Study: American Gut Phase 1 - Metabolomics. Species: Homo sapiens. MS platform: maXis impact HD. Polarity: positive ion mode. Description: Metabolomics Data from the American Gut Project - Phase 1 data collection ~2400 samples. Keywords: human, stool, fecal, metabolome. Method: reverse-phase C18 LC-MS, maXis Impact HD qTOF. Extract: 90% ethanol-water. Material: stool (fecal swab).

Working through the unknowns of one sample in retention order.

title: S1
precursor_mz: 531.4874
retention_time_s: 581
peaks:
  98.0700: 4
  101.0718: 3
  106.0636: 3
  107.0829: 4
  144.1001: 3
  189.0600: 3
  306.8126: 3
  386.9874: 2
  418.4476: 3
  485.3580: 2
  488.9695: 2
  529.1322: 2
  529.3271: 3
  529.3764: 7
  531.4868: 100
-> Ion formula probably C32H64N2NaO2+. Another ion of the same compound would help confirm this.

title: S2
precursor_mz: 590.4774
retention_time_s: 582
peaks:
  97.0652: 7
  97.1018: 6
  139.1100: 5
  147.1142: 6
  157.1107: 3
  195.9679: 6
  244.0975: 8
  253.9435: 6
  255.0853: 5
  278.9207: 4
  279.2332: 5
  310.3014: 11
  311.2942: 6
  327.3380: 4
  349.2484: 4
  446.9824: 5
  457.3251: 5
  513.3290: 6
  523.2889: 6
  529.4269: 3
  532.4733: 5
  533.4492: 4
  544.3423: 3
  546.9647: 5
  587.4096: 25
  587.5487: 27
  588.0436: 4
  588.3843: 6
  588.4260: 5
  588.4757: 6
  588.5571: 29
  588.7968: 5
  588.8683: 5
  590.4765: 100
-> Ion formula probably C34H65NNaO5+. Another ion of the same compound would help confirm this.

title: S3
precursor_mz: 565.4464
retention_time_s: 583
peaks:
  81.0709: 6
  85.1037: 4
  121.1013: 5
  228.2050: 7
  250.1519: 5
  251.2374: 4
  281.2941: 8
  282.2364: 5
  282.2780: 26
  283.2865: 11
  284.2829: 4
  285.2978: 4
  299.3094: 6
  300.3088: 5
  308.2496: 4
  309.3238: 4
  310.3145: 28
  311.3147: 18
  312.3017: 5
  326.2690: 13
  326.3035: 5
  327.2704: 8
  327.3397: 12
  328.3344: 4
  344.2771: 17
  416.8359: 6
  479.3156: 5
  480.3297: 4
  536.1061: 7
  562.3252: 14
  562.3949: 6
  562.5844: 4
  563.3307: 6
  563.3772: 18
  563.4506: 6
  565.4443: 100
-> Ion formula probably C32H62NaO6+. Another ion of the same compound would help confirm this.

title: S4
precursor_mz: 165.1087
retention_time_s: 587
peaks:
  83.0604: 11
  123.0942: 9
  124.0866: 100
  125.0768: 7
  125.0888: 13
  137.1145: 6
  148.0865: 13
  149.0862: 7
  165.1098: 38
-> No confident match or formula.

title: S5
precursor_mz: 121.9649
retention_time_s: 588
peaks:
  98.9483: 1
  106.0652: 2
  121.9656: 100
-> Likely inorganic or metal-containing ion. A better scan would help confirm this. Estimated probability 0.54.

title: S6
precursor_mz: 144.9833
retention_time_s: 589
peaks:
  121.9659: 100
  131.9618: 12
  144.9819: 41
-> Ion formula probably C5H2N2NaS+. A better scan would help confirm this. Some main peaks are unassigned, so the spectrum may be mixed.

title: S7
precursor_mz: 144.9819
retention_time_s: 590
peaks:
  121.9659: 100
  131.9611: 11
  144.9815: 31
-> Likely inorganic or metal-containing ion. Estimated probability 0.80.

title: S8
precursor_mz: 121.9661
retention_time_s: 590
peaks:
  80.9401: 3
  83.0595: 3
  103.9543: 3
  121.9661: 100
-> Likely inorganic or metal-containing ion. A better scan would help confirm this. Estimated probability 0.61.

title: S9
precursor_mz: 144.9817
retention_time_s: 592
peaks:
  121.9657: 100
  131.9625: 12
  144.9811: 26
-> Likely inorganic or metal-containing ion. Estimated probability 0.80.

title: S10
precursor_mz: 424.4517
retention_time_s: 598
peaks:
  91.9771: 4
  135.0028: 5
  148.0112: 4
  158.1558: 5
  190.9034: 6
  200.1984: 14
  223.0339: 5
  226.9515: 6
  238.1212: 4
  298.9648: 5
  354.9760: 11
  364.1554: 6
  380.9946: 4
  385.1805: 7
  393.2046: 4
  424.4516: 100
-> Ion formula probably C28H58NO+. A better scan would help confirm this.

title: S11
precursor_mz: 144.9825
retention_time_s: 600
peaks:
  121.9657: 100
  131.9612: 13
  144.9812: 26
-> Likely inorganic or metal-containing ion. Estimated probability 0.80.

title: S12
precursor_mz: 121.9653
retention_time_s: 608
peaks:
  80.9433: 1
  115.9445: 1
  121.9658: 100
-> Likely inorganic or metal-containing ion. A better scan would help confirm this. Estimated probability 0.66.

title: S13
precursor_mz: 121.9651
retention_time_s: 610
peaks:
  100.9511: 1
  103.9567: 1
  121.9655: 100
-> Likely inorganic or metal-containing ion. Estimated probability 0.80.

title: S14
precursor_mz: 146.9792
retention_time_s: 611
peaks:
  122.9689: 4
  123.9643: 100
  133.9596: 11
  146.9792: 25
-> Likely inorganic or metal-containing ion. Estimated probability 0.80.

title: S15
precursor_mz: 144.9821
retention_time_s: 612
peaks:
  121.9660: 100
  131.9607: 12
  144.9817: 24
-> Likely inorganic or metal-containing ion. Estimated probability 0.80.

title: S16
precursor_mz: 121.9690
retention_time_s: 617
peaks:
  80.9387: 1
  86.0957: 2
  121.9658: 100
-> Likely inorganic or metal-containing ion. A better scan would help confirm this. Estimated probability 0.52.
